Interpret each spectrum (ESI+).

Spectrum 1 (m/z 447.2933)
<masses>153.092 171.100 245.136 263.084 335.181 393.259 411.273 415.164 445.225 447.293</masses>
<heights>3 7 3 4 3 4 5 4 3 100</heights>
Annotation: Neutral losses: 2 H2O to 411.273. Eluted at 231 s.

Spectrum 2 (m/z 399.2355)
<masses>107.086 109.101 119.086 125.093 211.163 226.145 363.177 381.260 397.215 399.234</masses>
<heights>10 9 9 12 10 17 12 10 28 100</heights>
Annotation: Small ions: 119.086 C9H11+, 109.101 C8H13+. Eluted at 229 s.

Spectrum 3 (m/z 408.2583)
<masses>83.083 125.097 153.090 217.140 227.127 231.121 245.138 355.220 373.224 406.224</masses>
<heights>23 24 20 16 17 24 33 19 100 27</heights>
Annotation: Tentative composition C19H38NO8+. This ion alone may not settle the call. Eluted at 226 s.

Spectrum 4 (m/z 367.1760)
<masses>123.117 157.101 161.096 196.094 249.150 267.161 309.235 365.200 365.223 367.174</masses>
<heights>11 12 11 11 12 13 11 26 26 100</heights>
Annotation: Small ions: 157.101 C12H13+, 123.117 C9H15+. Eluted at 226 s.

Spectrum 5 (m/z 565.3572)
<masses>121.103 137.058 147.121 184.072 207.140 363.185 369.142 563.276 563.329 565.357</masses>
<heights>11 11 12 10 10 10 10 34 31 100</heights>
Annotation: No annotation. Eluted at 228 s.

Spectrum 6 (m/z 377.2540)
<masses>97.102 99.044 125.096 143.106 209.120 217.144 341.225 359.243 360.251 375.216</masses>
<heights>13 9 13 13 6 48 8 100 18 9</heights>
<ion>"C7H13+" "C5H7O2+" "C8H13O+" "C8H15O2+" "" "C11H21O4+" "" "C19H35O6+ (H2O lost)" "" ""</ion>
Annotation: Tentative composition C19H37O7+. Eluted at 229 s.

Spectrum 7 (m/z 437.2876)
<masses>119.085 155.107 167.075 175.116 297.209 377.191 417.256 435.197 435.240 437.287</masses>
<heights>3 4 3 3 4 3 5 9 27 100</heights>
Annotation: Tentative composition C25H41O6+. This scan alone may not settle the call. Eluted at 227 s.

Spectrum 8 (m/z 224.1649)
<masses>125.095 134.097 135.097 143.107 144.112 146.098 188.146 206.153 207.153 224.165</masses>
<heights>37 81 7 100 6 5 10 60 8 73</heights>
<ion>"C8H13O+ (C5H9NO lost)" "C9H12N+ (C4H10O2 lost)" "" "C8H15O2+ (C5H7N lost)" "" "" "" "C13H20NO+ (H2O lost)" "" "precursor"</ion>
Annotation: Ion C13H22NO2+, likely [M+H]+ of C13H21NO2; structure open. This scan alone may not settle the call. Eluted at 228 s.
